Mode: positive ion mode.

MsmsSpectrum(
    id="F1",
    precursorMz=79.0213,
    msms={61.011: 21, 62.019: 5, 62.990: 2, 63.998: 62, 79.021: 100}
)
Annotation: [M+H]+ of C2H6OS: Dimethyl sulfoxide, C[S+](C)[O-]. Observed at 717 s.
Annotated peaks: 79.021 precursor; 61.011 C2H5S+
Possible structures for C2H6OS [M+H]+ (probability): Dimethyl sulfoxide, C[S+](C)[O-], p=0.90; none of these, p=0.10

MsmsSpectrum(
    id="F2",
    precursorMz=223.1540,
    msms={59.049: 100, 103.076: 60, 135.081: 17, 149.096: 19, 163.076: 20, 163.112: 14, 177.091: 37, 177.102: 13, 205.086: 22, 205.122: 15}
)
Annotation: [M+H]+ of C10H22O5; best candidate, uncertain: Tetraglyme, COCCOCCOCCOCCOC. Observed at 712 s.
Annotated peaks: 135.081 C9H11O+; 103.076 C5H11O2+; 59.049 C3H7O+
Possible structures for C10H22O5 [M+H]+ (probability): Tetraglyme, COCCOCCOCCOCCOC, p=0.61; none of these, p=0.39

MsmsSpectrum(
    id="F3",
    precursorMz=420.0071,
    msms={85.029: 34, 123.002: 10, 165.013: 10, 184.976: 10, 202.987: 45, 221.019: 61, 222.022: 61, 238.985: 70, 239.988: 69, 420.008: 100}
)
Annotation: Tentatively Sucralose, OCC1OC(OC2(CCl)OC(CCl)C(O)C2O)C(O)C(O)C1Cl or a related isomer (C12H19Cl3O8, [M+Na]+). The selected precursor is its M+1 isotope peak. Observed at 719 s.

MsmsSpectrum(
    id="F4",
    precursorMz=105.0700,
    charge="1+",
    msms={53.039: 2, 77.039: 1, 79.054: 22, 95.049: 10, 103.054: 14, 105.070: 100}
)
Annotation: The ion is C8H9+. Observed at 705 s.

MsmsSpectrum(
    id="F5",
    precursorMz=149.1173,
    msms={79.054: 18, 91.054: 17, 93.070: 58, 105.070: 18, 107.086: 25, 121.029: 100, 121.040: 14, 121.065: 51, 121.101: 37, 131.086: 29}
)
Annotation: The ion is C7H17O3+. Another ion of the same compound would help confirm this. Observed at 699 s.

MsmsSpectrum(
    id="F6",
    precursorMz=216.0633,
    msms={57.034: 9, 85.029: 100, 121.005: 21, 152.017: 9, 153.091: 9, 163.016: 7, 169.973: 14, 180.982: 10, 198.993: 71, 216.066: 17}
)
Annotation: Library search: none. No confident formula. Low-mass fragments fit 85.029 C4H5O2+, 57.034 C3H5O+. Observed at 720 s.

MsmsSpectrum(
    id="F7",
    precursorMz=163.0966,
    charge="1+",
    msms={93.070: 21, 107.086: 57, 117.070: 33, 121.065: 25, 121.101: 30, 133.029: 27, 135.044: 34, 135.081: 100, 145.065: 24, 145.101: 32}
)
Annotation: Tentative composition C7H15O4+. The call may need more than this one scan. Observed at 701 s.

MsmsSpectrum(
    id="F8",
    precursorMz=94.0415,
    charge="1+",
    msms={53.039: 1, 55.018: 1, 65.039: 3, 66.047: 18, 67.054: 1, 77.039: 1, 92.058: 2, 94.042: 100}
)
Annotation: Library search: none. No confident formula. Precursor loses CO to 66.047. Low-mass fragments fit 65.039 C5H5+, 55.018 C3H3O+. Observed at 709 s.

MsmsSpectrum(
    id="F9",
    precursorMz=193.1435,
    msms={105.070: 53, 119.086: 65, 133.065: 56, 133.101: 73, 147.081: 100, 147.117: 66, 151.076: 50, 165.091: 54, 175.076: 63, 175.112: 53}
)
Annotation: The ion is C9H21O4+. A better scan would help confirm this. Observed at 716 s.

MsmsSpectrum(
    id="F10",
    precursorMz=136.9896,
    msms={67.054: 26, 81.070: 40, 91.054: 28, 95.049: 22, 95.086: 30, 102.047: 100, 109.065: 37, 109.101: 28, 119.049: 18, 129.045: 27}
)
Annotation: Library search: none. No confident formula. Observed at 704 s.

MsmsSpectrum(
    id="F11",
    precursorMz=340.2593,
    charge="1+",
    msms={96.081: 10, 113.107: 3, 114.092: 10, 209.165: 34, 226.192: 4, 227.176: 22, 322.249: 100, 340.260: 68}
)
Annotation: [M+H]+ of C18H33N3O3, probably O=C1CCCCCNC(=O)CCCCCNC(=O)CCCCCN1. Observed at 711 s.
Annotated peaks: 340.260 precursor; 322.249 C18H32N3O2+; 227.176 C12H23N2O2+; 226.192 C12H24N3O+; 209.165 C12H21N2O+; 114.092 C6H12NO+; 96.081 C6H10N+
Possible structures for C18H33N3O3 [M+H]+ (probability): O=C1CCCCCNC(=O)CCCCCNC(=O)CCCCCN1, p=0.74; none of these, p=0.26

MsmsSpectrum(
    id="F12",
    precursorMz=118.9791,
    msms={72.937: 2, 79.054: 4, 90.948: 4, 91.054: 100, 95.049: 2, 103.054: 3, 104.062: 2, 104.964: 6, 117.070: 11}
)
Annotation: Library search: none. No confident formula. Observed at 709 s.

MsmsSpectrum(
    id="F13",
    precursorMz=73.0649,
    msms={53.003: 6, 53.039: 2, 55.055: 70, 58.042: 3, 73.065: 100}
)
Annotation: Likely formula C4H8O ([M+H]+, ion C4H9O+). Observed at 722 s.
Annotated peaks: 73.065 precursor; 55.055 C4H7+
Possible structures for C4H8O [M+H]+ (probability): Tetrahydrofuran, C1CCOC1, p=0.18; Butanone, CCC(C)=O, p=0.08; 2-methylpropanal, CC(C)C=O, p=0.06; Cyclobutanol, OC1CCC1, p=0.03; none of these, p=0.65

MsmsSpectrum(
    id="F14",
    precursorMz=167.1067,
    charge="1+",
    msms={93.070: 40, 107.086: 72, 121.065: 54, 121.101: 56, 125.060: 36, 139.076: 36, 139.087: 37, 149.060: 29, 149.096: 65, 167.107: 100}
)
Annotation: Likely formula C10H14O2 ([M+H]+, ion C10H15O2+). Observed at 701 s.
Annotated peaks: 167.107 precursor; 149.096 C10H13O+; 139.076 C8H11O2+; 125.060 C7H9O2+; 121.101 C9H13+; 121.065 C8H9O+; 107.086 C8H11+; 93.070 C7H9+

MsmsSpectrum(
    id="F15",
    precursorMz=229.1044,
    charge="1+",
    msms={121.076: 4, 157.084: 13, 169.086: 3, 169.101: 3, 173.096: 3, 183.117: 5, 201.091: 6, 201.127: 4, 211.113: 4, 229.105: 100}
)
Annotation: Likely formula C9H18O5 ([M+Na]+, ion C9H18NaO5+). Observed at 702 s.

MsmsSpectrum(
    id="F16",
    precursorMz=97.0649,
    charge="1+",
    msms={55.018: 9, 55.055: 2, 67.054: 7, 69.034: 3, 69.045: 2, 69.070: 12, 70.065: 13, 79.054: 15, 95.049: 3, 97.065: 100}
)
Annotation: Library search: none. No confident formula. Precursor loses H2O to 79.054, CO to 69.070, CH2O to 67.054, C3H6 to 55.018. Low-mass fragments fit 79.054 C6H7+, 69.070 C5H9+, 69.045 C3H5N2+, 67.054 C5H7+, 55.055 C4H7+, 55.018 C3H3O+. Observed at 710 s.

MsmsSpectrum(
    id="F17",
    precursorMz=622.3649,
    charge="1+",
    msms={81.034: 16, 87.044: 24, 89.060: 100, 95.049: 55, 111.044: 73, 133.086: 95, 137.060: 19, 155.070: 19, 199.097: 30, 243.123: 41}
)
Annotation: Tentative composition C26H56NO15+. The call may need more than this one scan. Observed at 721 s.
Annotated peaks: 243.123 C12H19O5+; 199.097 C10H15O4+; 155.070 C8H11O3+; 137.060 C8H9O2+; 133.086 C6H13O3+; 111.044 C6H7O2+; 95.049 C6H7O+; 89.060 C4H9O2+; 87.044 C4H7O2+; 81.034 C5H5O+

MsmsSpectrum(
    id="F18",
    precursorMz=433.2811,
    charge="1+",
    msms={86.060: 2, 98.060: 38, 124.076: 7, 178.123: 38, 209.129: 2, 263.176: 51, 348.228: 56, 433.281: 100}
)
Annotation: [M+H]+ of C23H36N4O4, probably O=C1CCCN1CCC(CC(CCN1CCCC1=O)N1CCCC1=O)N1CCCC1=O. Observed at 708 s.
Annotated peaks: 433.281 precursor; 348.228 C19H30N3O3+; 263.176 C15H23N2O2+; 178.123 C11H16NO+; 124.076 C7H10NO+; 98.060 C5H8NO+
Possible structures for C23H36N4O4 [M+H]+ (probability): O=C1CCCN1CCC(CC(CCN1CCCC1=O)N1CCCC1=O)N1CCCC1=O, p=0.70; none of these, p=0.30

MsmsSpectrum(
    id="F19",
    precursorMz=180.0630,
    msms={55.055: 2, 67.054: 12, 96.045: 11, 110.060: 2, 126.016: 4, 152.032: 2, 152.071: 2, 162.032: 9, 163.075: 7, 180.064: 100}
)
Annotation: Tentative composition C7H11NNaO3+. Another ion of the same compound would help confirm this. Observed at 716 s.
Annotated peaks: 180.064 precursor; 152.032 C5H7NNaO3+; 126.016 C3H5NNaO3+; 110.060 C6H8NO+; 96.045 C5H6NO+; 67.054 C5H7+; 55.055 C4H7+

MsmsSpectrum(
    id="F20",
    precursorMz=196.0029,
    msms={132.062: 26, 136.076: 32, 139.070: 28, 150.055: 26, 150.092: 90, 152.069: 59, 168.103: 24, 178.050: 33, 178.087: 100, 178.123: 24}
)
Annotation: Likely iron adduct ion: FeC4H12O5+. A better scan would help confirm this. Observed at 707 s.

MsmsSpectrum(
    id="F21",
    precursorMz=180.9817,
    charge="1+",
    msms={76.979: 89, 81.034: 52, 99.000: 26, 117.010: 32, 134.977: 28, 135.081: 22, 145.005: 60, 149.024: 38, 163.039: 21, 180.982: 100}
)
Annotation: Tentative composition C6H7Cl2O2+. Observed at 718 s.
Annotated peaks: 180.982 precursor; 145.005 C6H6ClO2+; 134.977 C5H5Cl2+; 117.010 C5H6ClO+; 99.000 C5H4Cl+; 81.034 C5H5O+; 76.979 C2H2ClO+
Possible structures for C6H6Cl2O2 [M+H]+ (probability): 1,6-dichlorohex-3-ene-2,5-dione, O=C(C=CC(=O)CCl)CCl, p=0.36; 4-chlorobut-2-ynyl 2-chloroacetate, O=C(CCl)OCC#CCCl, p=0.04; 4-(chloromethyl)-3-(chloromethylidene)oxolan-2-one, O=C1OCC(CCl)C1=CCl, p=0.03; none of these, p=0.57

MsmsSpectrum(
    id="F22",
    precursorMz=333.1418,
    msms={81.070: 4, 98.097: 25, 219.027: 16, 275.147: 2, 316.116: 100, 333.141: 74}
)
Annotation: [M+H]+ of C15H19F3N2O3; best candidate, uncertain: Flecainide meta-O-dealkylated, O=C(NCC1CCCCN1)c1cc(O)ccc1OCC(F)(F)F. Class: Benzene and substituted derivatives. Observed at 714 s.
Annotated peaks: 333.141 precursor; 316.116 C15H17F3NO3+; 219.027 C9H6F3O3+; 98.097 C6H12N+; 81.070 C6H9+
Possible structures for C15H19F3N2O3 [M+H]+ (probability): Flecainide meta-O-dealkylated, O=C(NCC1CCCCN1)c1cc(O)ccc1OCC(F)(F)F, p=0.69; none of these, p=0.31

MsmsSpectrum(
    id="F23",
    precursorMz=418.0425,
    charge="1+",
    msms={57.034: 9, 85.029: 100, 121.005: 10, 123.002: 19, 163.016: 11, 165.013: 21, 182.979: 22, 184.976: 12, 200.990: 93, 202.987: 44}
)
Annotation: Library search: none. No confident formula. Low-mass fragments fit 85.029 C4H5O2+, 57.034 C3H5O+. Observed at 717 s.

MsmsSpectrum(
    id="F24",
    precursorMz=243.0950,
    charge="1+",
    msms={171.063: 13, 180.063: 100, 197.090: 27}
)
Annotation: Tentative composition C8H14F3N2O3+. Observed at 708 s.
Annotated peaks: 197.090 C7H12F3N2O+; 180.063 C7H9F3NO+; 171.063 C6H10F3O2+
Possible structures for C8H13F3N2O3 [M+H]+ (probability): N(6)-trifluoroacetyl-lysine, NC(CCCCNC(=O)C(F)(F)F)C(=O)O, p=0.15; none of these, p=0.85

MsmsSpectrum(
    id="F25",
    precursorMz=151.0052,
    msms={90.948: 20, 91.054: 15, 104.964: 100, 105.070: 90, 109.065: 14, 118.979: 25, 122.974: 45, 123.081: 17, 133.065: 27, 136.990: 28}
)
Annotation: Likely inorganic or metal-containing ion. Observed at 702 s.

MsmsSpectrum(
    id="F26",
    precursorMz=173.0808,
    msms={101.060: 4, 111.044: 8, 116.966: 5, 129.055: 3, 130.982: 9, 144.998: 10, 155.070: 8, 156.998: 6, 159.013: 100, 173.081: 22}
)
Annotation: The ion is C8H13O4+. May be an in-source fragment. Much of the strong signal is not assigned to this ion. Observed at 705 s.

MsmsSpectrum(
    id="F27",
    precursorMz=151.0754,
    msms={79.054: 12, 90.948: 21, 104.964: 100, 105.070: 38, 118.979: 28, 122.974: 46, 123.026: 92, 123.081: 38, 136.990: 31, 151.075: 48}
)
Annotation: Tentative composition C9H11O2+. Observed at 710 s.

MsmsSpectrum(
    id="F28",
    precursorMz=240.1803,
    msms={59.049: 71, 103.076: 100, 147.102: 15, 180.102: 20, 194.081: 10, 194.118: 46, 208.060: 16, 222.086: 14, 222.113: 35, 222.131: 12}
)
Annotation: [M+NH4]+ of C10H22O5; best candidate, uncertain: Tetraglyme, COCCOCCOCCOCCOC. A better scan would help confirm this. Observed at 710 s.
Annotated peaks: 147.102 C7H15O3+; 103.076 C5H11O2+; 59.049 C3H7O+
Possible structures for C10H22O5 [M+NH4]+ (probability): Tetraglyme, COCCOCCOCCOCCOC, p=0.57; none of these, p=0.43

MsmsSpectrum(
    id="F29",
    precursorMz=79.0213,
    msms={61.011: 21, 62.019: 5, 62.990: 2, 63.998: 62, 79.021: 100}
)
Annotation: [M+H]+ of C2H6OS: Dimethyl sulfoxide, C[S+](C)[O-]. Observed at 706 s.
Annotated peaks: 79.021 precursor; 61.011 C2H5S+
Possible structures for C2H6OS [M+H]+ (probability): Dimethyl sulfoxide, C[S+](C)[O-], p=0.90; none of these, p=0.10

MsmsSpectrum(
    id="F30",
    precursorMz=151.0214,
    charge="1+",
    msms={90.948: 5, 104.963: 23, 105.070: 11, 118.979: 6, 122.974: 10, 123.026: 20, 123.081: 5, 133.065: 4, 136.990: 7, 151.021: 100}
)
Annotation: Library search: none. No confident formula. Precursor loses CO to 123.026. Observed at 708 s.

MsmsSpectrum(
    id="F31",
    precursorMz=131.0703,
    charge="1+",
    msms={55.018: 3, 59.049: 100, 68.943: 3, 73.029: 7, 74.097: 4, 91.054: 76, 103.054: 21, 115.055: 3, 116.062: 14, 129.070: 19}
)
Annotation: Tentative composition C6H11O3+. May be an in-source fragment. Observed at 707 s.

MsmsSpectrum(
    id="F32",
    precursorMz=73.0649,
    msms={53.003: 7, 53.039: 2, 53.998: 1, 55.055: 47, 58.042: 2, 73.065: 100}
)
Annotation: Likely formula C4H8O ([M+H]+, ion C4H9O+). Observed at 711 s.
Annotated peaks: 73.065 precursor; 55.055 C4H7+
Possible structures for C4H8O [M+H]+ (probability): Butanone, CCC(C)=O, p=0.47; 2-methylpropanal, CC(C)C=O, p=0.11; none of these, p=0.42

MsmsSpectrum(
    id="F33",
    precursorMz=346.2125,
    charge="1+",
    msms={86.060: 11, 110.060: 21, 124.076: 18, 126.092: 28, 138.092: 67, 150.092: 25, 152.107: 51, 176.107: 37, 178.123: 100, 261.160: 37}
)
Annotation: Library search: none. Ranked ion formulas (unconfirmed): C19H28N3O3+ (95% of fragment height). The first would be C19H27N3O3 as [M+H]+. If C19H28N3O3+: fragments: 261.160 C15H21N2O2+, 178.123 C11H16NO+, 176.107 C11H14NO+, 152.107 C9H14NO+, 150.092 C9H12NO+, 138.092 C8H12NO+, 126.092 C7H12NO+, 124.076 C7H10NO+, 110.060 C6H8NO+, 86.060 C4H8NO+. Observed at 699 s.

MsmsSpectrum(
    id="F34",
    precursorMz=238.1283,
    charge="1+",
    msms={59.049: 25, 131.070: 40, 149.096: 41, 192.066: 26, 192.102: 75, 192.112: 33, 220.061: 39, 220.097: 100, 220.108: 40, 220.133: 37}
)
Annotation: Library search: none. No confident formula. Low-mass fragments fit 59.049 C3H7O+. Observed at 705 s.

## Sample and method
Instrument: Q Exactive HF
Preparation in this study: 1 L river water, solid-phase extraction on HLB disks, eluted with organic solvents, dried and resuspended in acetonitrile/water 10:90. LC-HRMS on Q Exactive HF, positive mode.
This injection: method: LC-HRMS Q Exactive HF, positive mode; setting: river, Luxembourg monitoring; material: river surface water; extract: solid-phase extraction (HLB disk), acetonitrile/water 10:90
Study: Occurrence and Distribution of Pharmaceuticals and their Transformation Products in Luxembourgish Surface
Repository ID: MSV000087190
